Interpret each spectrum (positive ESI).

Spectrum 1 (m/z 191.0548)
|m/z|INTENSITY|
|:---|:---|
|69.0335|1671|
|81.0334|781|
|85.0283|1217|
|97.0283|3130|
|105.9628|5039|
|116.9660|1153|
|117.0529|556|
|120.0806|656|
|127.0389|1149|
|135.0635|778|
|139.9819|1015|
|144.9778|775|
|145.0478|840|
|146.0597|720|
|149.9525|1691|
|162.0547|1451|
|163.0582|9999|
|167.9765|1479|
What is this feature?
Tentative composition C7H11O6+. Observed at 1.4 min.

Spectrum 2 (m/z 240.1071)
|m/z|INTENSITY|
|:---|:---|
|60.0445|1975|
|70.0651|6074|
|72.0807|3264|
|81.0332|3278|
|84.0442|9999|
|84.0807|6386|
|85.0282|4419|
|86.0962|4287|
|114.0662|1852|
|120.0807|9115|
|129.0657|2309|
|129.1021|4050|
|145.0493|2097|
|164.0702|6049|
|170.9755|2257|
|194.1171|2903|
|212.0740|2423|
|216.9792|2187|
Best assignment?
Precursor loses C6H12O6 to 60.0445. Fragments with one fitting formula: 129.1021 C6H13N2O+, 129.0657 C5H9N2O2+, 120.0807 C8H10N+, 114.0662 C4H8N3O+, 85.0282 C4H5O2+, 84.0807 C5H10N+, 84.0442 C4H6NO+, 72.0807 C4H10N+, 70.0651 C4H8N+, 60.0445 C2H6NO+. Candidate ion formulas, none certain: C8H18NO7+ (score 0.34, explains 61%). Observed at 1.3 min.

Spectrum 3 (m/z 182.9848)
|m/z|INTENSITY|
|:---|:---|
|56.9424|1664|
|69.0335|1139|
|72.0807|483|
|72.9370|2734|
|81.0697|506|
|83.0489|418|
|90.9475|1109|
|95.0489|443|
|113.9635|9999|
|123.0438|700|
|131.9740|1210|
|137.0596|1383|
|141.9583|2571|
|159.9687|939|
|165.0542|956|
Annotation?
Likely inorganic or metal-containing ion. Observed at 1.3 min.

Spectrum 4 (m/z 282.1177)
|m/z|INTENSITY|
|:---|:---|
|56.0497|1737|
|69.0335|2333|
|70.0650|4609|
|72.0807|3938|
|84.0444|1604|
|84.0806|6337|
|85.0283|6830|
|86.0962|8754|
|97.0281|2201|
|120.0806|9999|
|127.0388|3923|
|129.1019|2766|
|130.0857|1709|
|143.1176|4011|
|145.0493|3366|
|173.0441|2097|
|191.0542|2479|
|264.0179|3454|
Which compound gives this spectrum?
Tentative composition C10H20NO8+. Observed at 1.3 min.
Peak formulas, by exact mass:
  69.0335 C4H5O+
  85.0283 C4H5O2+ loss of C6H15NO6
  97.0281 C5H5O2+ loss of C5H15NO6
  127.0388 C6H7O3+ loss of C4H13NO5
  145.0493 C6H9O4+ loss of C4H11NO4
  173.0441 C7H9O5+ loss of C3H11NO3
  191.0542 C7H11O6+ loss of C3H9NO2

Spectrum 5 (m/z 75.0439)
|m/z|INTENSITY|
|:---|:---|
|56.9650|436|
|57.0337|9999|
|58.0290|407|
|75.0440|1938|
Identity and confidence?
Ion C3H7O2+, likely [M+H]+ of C3H6O2; structure open. Observed at 1.5 min.
Chance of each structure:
  propionate, CCC(=O)O as [M+H]+: 0.21
  Reuterin, O=CCCO as [M+H]+: 0.13
  Hydroxyacetone, CC(=O)CO as [M+H]+: 0.11
  Glycerol, OCC(O)CO as [M+H-H2O]+: 0.05
  other: 0.50
Peak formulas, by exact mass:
  57.0337 C3H5O+ loss of H2O
  75.0440 C3H7O2+ precursor

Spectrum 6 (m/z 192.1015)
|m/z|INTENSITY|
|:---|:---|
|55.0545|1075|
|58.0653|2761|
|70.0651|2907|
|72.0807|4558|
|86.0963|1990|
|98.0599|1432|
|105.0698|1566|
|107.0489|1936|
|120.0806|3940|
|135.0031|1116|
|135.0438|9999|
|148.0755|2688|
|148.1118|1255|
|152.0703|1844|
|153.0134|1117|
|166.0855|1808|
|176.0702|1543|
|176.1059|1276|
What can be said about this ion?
Tentative composition C11H14NO2+. Observed at 1.4 min.
Peak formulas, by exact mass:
  55.0545 C4H7+ loss of C7H7NO2
  58.0653 C3H8N+ loss of C8H6O2
  70.0651 C4H8N+ loss of C7H6O2
  72.0807 C4H10N+ loss of C7H4O2
  98.0599 C5H8NO+ loss of C6H6O
  105.0698 C8H9+ loss of C3H5NO2
  107.0489 C7H7O+ loss of C4H7NO
  120.0806 C8H10N+ loss of C3H4O2
  135.0438 C8H7O2+ loss of C3H7N
  148.0755 C9H10NO+ loss of C2H4O
  148.1118 C10H14N+ loss of CO2
  152.0703 C8H10NO2+ loss of C3H4
  166.0855 C9H12NO2+ loss of C2H2
  176.0702 C10H10NO2+ loss of CH4

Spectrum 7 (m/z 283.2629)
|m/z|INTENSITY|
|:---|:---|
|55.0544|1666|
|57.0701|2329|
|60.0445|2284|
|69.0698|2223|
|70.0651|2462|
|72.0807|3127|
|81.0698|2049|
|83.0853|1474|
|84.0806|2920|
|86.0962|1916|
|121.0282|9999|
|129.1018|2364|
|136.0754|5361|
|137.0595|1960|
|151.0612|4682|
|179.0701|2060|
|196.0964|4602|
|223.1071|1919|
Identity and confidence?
Fragments with one fitting formula: 83.0853 C6H11+, 81.0698 C6H9+, 72.0807 C4H10N+, 70.0651 C4H8N+, 69.0698 C5H9+, 60.0445 C2H6NO+, 57.0701 C4H9+, 55.0544 C4H7+. Observed at 1.4 min.

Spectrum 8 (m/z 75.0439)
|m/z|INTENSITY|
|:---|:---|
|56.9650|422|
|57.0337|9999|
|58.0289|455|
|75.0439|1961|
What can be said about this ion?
Ion C3H7O2+, likely [M+H]+ of C3H6O2; structure open. Observed at 1.3 min.
Chance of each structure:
  propionate, CCC(=O)O as [M+H]+: 0.21
  Reuterin, O=CCCO as [M+H]+: 0.13
  Hydroxyacetone, CC(=O)CO as [M+H]+: 0.11
  Glycerol, OCC(O)CO as [M+H-H2O]+: 0.05
  other: 0.50
Peak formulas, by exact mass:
  57.0337 C3H5O+ loss of H2O
  75.0439 C3H7O2+ precursor

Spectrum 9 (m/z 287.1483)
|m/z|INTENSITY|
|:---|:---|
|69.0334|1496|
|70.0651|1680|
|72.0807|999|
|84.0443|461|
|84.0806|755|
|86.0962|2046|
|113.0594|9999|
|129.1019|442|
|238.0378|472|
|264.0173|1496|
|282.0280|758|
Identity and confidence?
Fragments with one fitting formula: 113.0594 C6H9O2+, 86.0962 C5H12N+, 84.0806 C5H10N+, 72.0807 C4H10N+, 70.0651 C4H8N+, 69.0334 C4H5O+. Observed at 1.4 min.

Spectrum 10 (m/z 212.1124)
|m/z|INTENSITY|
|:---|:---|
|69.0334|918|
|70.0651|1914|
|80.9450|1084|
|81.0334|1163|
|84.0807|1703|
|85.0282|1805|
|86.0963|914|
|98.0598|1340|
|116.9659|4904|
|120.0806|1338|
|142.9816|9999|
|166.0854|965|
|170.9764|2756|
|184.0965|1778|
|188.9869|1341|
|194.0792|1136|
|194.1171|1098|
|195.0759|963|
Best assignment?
Tentative composition C7H18NO6+. Much of the strong signal is not assigned to this ion. Observed at 1.4 min.

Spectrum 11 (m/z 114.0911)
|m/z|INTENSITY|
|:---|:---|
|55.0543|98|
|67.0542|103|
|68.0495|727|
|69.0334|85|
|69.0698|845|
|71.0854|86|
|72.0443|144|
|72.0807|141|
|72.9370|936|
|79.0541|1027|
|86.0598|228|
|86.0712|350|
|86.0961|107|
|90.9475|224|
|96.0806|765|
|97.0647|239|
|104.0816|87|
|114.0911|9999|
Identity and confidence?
[M+H]+ of C6H11NO; best candidate, uncertain: Caprolactam, OC1=NCCCCC1. Observed at 1.2 min.
Chance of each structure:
  Caprolactam, OC1=NCCCCC1 as [M+H]+: 0.53
  Aminocaproic acid, NCCCCCC(=O)O as [M+H-H2O]+: 0.04
  other: 0.43
Peak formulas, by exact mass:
  55.0543 C4H7+ loss of C2H5NO
  67.0542 C5H7+ loss of CH5NO
  68.0495 C4H6N+ loss of C2H6O
  69.0334 C4H5O+ loss of C2H7N
  69.0698 C5H9+ loss of CH3NO
  71.0854 C5H11+ loss of HNCO
  72.0443 C3H6NO+ loss of C3H6
  72.0807 C4H10N+ loss of C2H2O
  79.0541 C6H7+ loss of H2O + NH3
  86.0598 C4H8NO+ loss of C2H4
  86.0961 C5H12N+ loss of CO
  96.0806 C6H10N+ loss of H2O
  97.0647 C6H9O+ loss of NH3
  114.0911 C6H12NO+ precursor

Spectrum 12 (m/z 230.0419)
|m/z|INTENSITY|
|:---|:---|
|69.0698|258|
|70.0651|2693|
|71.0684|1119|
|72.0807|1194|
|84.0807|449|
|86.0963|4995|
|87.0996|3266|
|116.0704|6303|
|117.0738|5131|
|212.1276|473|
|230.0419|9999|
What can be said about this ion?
Tentative composition C10H9NNaO4+. This ion alone may not settle the call. Much of the strong signal is not assigned to this ion. Observed at 1.5 min.

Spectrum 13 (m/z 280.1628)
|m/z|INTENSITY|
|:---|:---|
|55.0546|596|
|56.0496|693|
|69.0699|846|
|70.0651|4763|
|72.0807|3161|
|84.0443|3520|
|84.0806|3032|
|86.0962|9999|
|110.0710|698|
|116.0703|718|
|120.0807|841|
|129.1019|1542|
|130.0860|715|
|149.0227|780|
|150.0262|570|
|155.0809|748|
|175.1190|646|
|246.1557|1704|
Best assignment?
Tentative composition C14H22N3O3+. Observed at 1.3 min.
Peak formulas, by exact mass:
  55.0546 C4H7+
  56.0496 C3H6N+
  69.0699 C5H9+
  70.0651 C4H8N+
  72.0807 C4H10N+
  84.0443 C4H6NO+ loss of C10H16N2O2
  84.0806 C5H10N+ loss of C9H12N2O3
  86.0962 C5H12N+ loss of C9H10N2O3
  110.0710 C5H8N3+ loss of C9H14O3
  116.0703 C5H10NO2+ loss of C9H12N2O
  120.0807 C8H10N+ loss of C6H12N2O3
  129.1019 C6H13N2O+ loss of C8H9NO2
  130.0860 C6H12NO2+ loss of C8H10N2O
  149.0227 C8H5O3+ loss of C6H17N3
  155.0809 C7H11N2O2+ loss of C7H11NO

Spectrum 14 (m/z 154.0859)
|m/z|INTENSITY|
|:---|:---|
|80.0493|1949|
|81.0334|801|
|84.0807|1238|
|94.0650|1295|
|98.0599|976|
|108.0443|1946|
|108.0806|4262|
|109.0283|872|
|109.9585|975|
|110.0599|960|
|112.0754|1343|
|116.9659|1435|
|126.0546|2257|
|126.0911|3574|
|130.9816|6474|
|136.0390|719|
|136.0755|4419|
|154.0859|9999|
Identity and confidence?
The ion is C8H12NO2+. Observed at 1.3 min.
Chance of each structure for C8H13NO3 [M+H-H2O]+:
  4-oxo-4-pyrrolidin-2-ylbutanoic acid, O=C(O)CCC(=O)C1CCCN1: 0.10
  other: 0.90
Peak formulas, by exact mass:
  80.0493 C5H6N+ loss of C3H6O2
  81.0334 C5H5O+ loss of C3H7NO
  84.0807 C5H10N+ loss of C3H2O2
  94.0650 C6H8N+ loss of C2H4O2
  98.0599 C5H8NO+ loss of C3H4O
  108.0443 C6H6NO+ loss of C2H6O
  108.0806 C7H10N+ loss of CH2O2
  109.0283 C6H5O2+ loss of C2H7N
  110.0599 C6H8NO+ loss of C2H4O
  112.0754 C6H10NO+ loss of C2H2O
  126.0546 C6H8NO2+ loss of C2H4
  126.0911 C7H12NO+ loss of CO
  136.0755 C8H10NO+ loss of H2O
  154.0859 C8H12NO2+ precursor

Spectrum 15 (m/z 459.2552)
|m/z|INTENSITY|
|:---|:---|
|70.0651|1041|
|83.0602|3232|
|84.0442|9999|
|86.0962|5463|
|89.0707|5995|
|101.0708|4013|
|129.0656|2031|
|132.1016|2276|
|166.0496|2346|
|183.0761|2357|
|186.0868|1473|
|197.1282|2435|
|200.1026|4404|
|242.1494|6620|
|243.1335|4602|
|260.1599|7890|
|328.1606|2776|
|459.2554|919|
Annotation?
Ion C19H35N6O7+, likely [M+H]+ of C19H34N6O7; structure open. Observed at 1.4 min.
Peak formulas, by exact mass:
  70.0651 C4H8N+
  83.0602 C4H7N2+
  84.0442 C4H6NO+
  86.0962 C5H12N+
  89.0707 C3H9N2O+
  101.0708 C4H9N2O+
  129.0656 C5H9N2O2+
  132.1016 C6H14NO2+
  166.0496 C8H8NO3+
  183.0761 C8H11N2O3+
  186.0868 C7H12N3O3+
  197.1282 C10H17N2O2+
  200.1026 C8H14N3O3+
  242.1494 C11H20N3O3+
  243.1335 C11H19N2O4+
  260.1599 C11H22N3O4+ loss of C8H13N3O3
  328.1606 C13H22N5O5+ loss of C6H13NO2
  459.2554 C19H35N6O7+ precursor

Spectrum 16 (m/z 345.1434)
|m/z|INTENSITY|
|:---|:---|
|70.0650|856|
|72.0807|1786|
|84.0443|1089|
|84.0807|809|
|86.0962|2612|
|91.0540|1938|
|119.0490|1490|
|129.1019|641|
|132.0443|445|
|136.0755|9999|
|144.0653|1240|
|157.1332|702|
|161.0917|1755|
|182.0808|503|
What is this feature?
Likely Tyr-Tyr, NC(Cc1ccc(O)cc1)C(=O)NC(Cc1ccc(O)cc1)C(=O)O or a close isomer (C18H20N2O5, [M+H]+). Likely class: Carboxylic acids and derivatives. Observed at 1.3 min.
Chance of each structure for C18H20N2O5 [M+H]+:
  Tyr-Tyr, NC(Cc1ccc(O)cc1)C(=O)NC(Cc1ccc(O)cc1)C(=O)O: 0.76
  other: 0.24
Peak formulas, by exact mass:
  70.0650 C4H8N+
  72.0807 C4H10N+
  84.0443 C4H6NO+
  84.0807 C5H10N+
  86.0962 C5H12N+
  91.0540 C7H7+
  119.0490 C8H7O+
  129.1019 C6H13N2O+
  132.0443 C8H6NO+
  136.0755 C8H10NO+
  144.0653 C6H10NO3+
  161.0917 C6H13N2O3+ loss of C12H8O2
  182.0808 C9H12NO3+ loss of C9H9NO2

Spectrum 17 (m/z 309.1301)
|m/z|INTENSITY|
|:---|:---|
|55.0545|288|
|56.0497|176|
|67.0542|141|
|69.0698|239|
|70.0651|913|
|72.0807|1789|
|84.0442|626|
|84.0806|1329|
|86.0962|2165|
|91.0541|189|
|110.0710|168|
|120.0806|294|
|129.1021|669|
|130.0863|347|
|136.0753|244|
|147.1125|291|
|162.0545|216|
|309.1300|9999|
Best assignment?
Fragments with one fitting formula: 147.1125 C6H15N2O2+, 136.0753 C8H10NO+, 130.0863 C6H12NO2+, 129.1021 C6H13N2O+, 120.0806 C8H10N+, 110.0710 C5H8N3+, 91.0541 C7H7+, 86.0962 C5H12N+, 84.0806 C5H10N+, 84.0442 C4H6NO+, 72.0807 C4H10N+, 70.0651 C4H8N+, 69.0698 C5H9+, 67.0542 C5H7+, 56.0497 C3H6N+, 55.0545 C4H7+. Candidate ion formulas, none certain: C12H17N6O4+ (score 0.42, explains 97%). Observed at 1.4 min.

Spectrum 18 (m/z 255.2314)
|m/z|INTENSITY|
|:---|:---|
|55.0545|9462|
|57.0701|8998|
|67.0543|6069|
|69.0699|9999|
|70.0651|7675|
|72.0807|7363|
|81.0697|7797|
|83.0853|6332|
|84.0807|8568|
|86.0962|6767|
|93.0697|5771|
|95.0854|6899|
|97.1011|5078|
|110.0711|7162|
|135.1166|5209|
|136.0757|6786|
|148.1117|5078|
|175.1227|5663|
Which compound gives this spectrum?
Fragments with one fitting formula: 97.1011 C7H13+, 95.0854 C7H11+, 83.0853 C6H11+, 81.0697 C6H9+, 69.0699 C5H9+, 67.0543 C5H7+, 57.0701 C4H9+, 55.0545 C4H7+. Observed at 1.2 min.

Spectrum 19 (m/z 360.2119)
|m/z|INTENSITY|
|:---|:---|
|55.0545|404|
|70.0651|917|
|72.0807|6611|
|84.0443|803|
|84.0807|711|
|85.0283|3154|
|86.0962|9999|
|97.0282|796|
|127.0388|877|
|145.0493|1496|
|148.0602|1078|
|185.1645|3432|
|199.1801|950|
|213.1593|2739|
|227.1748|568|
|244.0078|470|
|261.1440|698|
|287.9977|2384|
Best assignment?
Ion C16H30N3O6+, likely [M+H]+ of C16H29N3O6; structure open. Observed at 1.3 min.
Chance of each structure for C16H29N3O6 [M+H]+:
  Leu-Val-Glu, CC(C)CC(N)C(=O)NC(C(=O)NC(CCC(=O)O)C(=O)O)C(C)C: 0.07
  Ile-Val-Glu, CCC(C)C(N)C(=O)NC(C(=O)NC(CCC(=O)O)C(=O)O)C(C)C: 0.04
  other: 0.89
Peak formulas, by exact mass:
  55.0545 C4H7+
  70.0651 C4H8N+
  72.0807 C4H10N+
  84.0443 C4H6NO+
  84.0807 C5H10N+
  85.0283 C4H5O2+
  86.0962 C5H12N+
  97.0282 C5H5O2+
  127.0388 C6H7O3+
  145.0493 C6H9O4+
  148.0602 C5H10NO4+
  185.1645 C10H21N2O+ loss of C6H9NO5
  199.1801 C11H23N2O+ loss of C5H7NO5
  213.1593 C11H21N2O2+ loss of C5H9NO4
  227.1748 C12H23N2O2+ loss of C4H7NO4
  261.1440 C11H21N2O5+ loss of C5H9NO

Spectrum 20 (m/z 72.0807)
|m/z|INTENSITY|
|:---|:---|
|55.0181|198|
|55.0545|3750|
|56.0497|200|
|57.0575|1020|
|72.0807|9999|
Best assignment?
The ion is C4H10N+. May be an in-source fragment. Observed at 1.4 min.
Peak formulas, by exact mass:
  55.0545 C4H7+ loss of NH3
  56.0497 C3H6N+ loss of CH4
  72.0807 C4H10N+ precursor

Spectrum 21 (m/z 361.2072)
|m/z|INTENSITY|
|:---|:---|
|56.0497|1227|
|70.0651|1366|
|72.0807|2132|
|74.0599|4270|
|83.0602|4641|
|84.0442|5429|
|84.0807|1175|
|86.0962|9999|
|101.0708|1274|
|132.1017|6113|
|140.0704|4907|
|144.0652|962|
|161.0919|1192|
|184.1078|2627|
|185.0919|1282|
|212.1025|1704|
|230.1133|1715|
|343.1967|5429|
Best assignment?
Tentatively Gln-Thr-Leu, CC(C)CC(NC(=O)C(NC(=O)C(N)CCC(N)=O)C(C)O)C(=O)O or a related isomer (C15H28N4O6, [M+H]+). Observed at 1.3 min.
Chance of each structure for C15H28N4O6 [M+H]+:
  Gln-Thr-Leu, CC(C)CC(NC(=O)C(NC(=O)C(N)CCC(N)=O)C(C)O)C(=O)O: 0.30
  Gln-Thr-Ile, CCC(C)C(NC(=O)C(NC(=O)C(N)CCC(N)=O)C(C)O)C(=O)O: 0.11
  other: 0.59
Peak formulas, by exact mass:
  56.0497 C3H6N+
  70.0651 C4H8N+
  72.0807 C4H10N+
  74.0599 C3H8NO+
  83.0602 C4H7N2+
  84.0442 C4H6NO+
  84.0807 C5H10N+
  86.0962 C5H12N+
  101.0708 C4H9N2O+
  132.1017 C6H14NO2+
  140.0704 C7H10NO2+
  144.0652 C6H10NO3+
  161.0919 C6H13N2O3+
  184.1078 C8H14N3O2+ loss of C7H15NO4
  185.0919 C8H13N2O3+ loss of C7H16N2O3
  212.1025 C9H14N3O3+ loss of C6H15NO3
  230.1133 C9H16N3O4+ loss of C6H13NO2
  343.1967 C15H27N4O5+ loss of H2O

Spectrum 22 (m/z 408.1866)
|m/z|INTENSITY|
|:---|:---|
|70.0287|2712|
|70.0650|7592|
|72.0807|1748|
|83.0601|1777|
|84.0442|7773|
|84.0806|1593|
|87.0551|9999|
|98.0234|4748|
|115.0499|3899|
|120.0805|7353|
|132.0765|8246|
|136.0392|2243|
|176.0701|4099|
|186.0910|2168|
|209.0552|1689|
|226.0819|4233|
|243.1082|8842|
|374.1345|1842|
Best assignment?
Likely Asn-Gln-Phe, NC(=O)CCC(NC(=O)C(N)CC(N)=O)C(=O)NC(Cc1ccccc1)C(=O)O or a close isomer (C18H25N5O6, [M+H]+). Likely class: Polypeptides. Observed at 1.3 min.
Chance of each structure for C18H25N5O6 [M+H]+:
  Asn-Gln-Phe, NC(=O)CCC(NC(=O)C(N)CC(N)=O)C(=O)NC(Cc1ccccc1)C(=O)O: 0.75
  other: 0.25
Peak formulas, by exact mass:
  70.0287 C3H4NO+
  70.0650 C4H8N+
  72.0807 C4H10N+
  83.0601 C4H7N2+
  84.0442 C4H6NO+
  84.0806 C5H10N+
  87.0551 C3H7N2O+
  98.0234 C4H4NO2+
  115.0499 C4H7N2O2+
  120.0805 C8H10N+
  132.0765 C4H10N3O2+
  136.0392 C7H6NO2+
  176.0701 C10H10NO2+
  186.0910 C12H12NO+
  209.0552 C9H9N2O4+ loss of C9H17N3O2
  226.0819 C9H12N3O4+ loss of C9H14N2O2
  243.1082 C9H15N4O4+ loss of C9H11NO2

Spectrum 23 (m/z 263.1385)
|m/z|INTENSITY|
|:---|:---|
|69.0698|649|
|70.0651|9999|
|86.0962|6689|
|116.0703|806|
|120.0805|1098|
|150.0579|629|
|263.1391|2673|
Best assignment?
Tentative composition C14H19N2O3+. This scan alone may not settle the call. Observed at 1.3 min.
Peak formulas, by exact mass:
  69.0698 C5H9+ loss of C9H10N2O3
  70.0651 C4H8N+ loss of C10H11NO3
  86.0962 C5H12N+ loss of C9H7NO3
  116.0703 C5H10NO2+ loss of C9H9NO
  120.0805 C8H10N+ loss of C6H9NO3
  263.1391 C14H19N2O3+ precursor

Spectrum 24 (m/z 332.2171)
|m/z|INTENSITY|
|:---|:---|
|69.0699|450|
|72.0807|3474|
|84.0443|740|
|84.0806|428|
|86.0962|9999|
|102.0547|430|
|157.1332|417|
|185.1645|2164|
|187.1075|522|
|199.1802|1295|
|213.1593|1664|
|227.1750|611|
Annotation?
Ion C15H30N3O5+, likely [M+H]+ of C15H29N3O5; structure open. Likely class: Polypeptides. Observed at 1.4 min.
Chance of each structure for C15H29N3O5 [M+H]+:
  Ile-Ile-Ser, CCC(C)C(N)C(=O)NC(C(=O)NC(CO)C(=O)O)C(C)CC: 0.09
  Ile-Leu-Ser, CCC(C)C(N)C(=O)NC(CC(C)C)C(=O)NC(CO)C(=O)O: 0.08
  Leu-Ile-Ser, CCC(C)C(NC(=O)C(N)CC(C)C)C(=O)NC(CO)C(=O)O: 0.07
  Leu-Leu-Ser, CC(C)CC(N)C(=O)NC(CC(C)C)C(=O)NC(CO)C(=O)O: 0.05
  other: 0.71
Peak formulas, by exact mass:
  69.0699 C5H9+
  72.0807 C4H10N+
  84.0443 C4H6NO+
  84.0806 C5H10N+
  86.0962 C5H12N+
  102.0547 C4H8NO2+
  157.1332 C8H17N2O+ loss of C7H13NO4
  185.1645 C10H21N2O+ loss of C5H9NO4
  187.1075 C8H15N2O3+ loss of C7H15NO2
  199.1802 C11H23N2O+ loss of C4H7NO4
  213.1593 C11H21N2O2+ loss of C4H9NO3
  227.1750 C12H23N2O2+ loss of C3H7NO3

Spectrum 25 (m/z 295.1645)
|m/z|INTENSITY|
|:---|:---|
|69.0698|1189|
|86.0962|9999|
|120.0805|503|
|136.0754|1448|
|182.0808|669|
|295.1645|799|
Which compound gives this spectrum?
Tentatively H-Leu-Tyr-OH, CC(C)CC(N)C(=O)NC(Cc1ccc(O)cc1)C(=O)O or a related isomer (C15H22N2O4, [M+H]+). Likely class: Carboxylic acids and derivatives. Observed at 1.5 min.
Chance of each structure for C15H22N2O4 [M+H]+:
  H-Leu-Tyr-OH, CC(C)CC(N)C(=O)NC(Cc1ccc(O)cc1)C(=O)O: 0.54
  Ile-Tyr, CCC(C)C(N)C(=O)NC(Cc1ccc(O)cc1)C(=O)O: 0.11
  other: 0.35
Peak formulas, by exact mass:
  69.0698 C5H9+
  86.0962 C5H12N+
  120.0805 C8H10N+ loss of C7H13NO4
  136.0754 C8H10NO+ loss of C7H13NO3
  182.0808 C9H12NO3+ loss of C6H11NO
  295.1645 C15H23N2O4+ precursor

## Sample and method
Sample origin: Mus musculus
Instrument: Q Exactive
Preparation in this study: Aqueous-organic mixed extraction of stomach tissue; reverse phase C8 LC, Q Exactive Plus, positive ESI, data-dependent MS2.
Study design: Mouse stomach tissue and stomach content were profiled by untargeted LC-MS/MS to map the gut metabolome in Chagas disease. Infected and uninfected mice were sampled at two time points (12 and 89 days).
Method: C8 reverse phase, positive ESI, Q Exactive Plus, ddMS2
Material: stomach tissue
Title: Mice GIMap Stomach Positive
